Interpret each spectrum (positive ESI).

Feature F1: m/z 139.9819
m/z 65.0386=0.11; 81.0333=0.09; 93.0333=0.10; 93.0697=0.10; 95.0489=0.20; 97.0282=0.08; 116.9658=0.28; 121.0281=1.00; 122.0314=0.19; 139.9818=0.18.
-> Unassigned. It comes off at 109 s.

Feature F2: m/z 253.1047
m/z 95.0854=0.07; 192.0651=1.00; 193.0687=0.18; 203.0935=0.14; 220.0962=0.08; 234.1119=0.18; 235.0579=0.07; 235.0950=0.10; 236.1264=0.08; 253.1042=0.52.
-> Ion formula probably C11H18NaO5+. Another ion of the same compound would help confirm this. Some main peaks are unassigned, so the spectrum may be mixed. It comes off at 110 s.

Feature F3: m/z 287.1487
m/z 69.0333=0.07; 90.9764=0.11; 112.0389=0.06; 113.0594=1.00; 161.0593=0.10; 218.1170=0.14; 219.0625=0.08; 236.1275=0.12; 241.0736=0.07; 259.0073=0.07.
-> [M+H]+ of C14H22O6; best candidate, uncertain: C=C(C)C(=O)OCCOCCOCCOC(=O)C(=C)C. This scan alone may not settle the call. It comes off at 113 s.
Peak formulas, by exact mass: 69.0333 C4H5O+; 113.0594 C6H9O2+
Candidates for C14H22O6 [M+H]+, with the chance of each: C=C(C)C(=O)OCCOCCOCCOC(=O)C(=C)C 0.59; none of these 0.41

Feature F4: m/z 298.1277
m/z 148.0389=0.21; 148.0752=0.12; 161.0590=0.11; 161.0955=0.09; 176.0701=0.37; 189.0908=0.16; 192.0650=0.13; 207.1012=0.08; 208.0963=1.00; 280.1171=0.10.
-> [M+H]+ of C14H19NO6; best candidate, uncertain: Triticone E, CCC=C1C=CC(=O)C(O)C12C(=O)N(OC)C(C)(O)C2O. It comes off at 113 s.
Peak formulas, by exact mass: 148.0389 C8H6NO2+; 148.0752 C9H10NO+; 161.0590 C10H9O2+; 161.0955 C11H13O+; 176.0701 C10H10NO2+; 189.0908 C12H13O2+; 192.0650 C10H10NO3+; 207.1012 C12H15O3+; 208.0963 C11H14NO3+; 280.1171 C14H18NO5+
Candidates for C14H19NO6 [M+H]+, with the chance of each: Triticone E, CCC=C1C=CC(=O)C(O)C12C(=O)N(OC)C(C)(O)C2O 0.53; none of these 0.47

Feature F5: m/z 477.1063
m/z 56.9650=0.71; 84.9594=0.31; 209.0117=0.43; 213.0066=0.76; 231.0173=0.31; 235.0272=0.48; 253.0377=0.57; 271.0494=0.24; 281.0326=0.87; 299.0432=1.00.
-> Likely metal adduct ion. It comes off at 117 s.

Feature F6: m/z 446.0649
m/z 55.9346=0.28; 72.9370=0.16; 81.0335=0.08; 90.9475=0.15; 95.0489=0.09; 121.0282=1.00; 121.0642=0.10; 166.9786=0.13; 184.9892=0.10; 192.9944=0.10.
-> Low-mass fragments fit 121.0642 C8H9O+, 95.0489 C6H7O+, 81.0335 C5H5O+. It comes off at 118 s.

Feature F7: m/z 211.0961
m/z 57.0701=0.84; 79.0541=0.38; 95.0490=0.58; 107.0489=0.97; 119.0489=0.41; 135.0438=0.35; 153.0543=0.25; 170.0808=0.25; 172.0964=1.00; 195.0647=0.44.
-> The ion is C11H15O4+. It comes off at 119 s.
Peak formulas, by exact mass: 57.0701 C4H9+; 79.0541 C6H7+; 95.0490 C6H7O+; 107.0489 C7H7O+; 119.0489 C8H7O+; 135.0438 C8H7O2+; 153.0543 C8H9O3+; 195.0647 C10H11O4+

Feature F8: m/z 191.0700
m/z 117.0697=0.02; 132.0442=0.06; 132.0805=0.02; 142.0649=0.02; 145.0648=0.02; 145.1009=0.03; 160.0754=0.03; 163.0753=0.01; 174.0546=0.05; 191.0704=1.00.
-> The ion is C11H11O3+. This scan alone may not settle the call. It comes off at 120 s.

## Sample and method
Species: Alternaria
Mass spectrometer: Q Exactive
Preparation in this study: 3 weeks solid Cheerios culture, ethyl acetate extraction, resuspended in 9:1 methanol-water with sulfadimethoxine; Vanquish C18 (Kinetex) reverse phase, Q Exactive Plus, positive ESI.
Time: 3 weeks
Extract: ethyl acetate
Method: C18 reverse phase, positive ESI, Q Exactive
Material: fungal culture extract
Study: Chemical and Genetic Fungal Diversity
Tags: LCMS, ALTERNARIA
Accession: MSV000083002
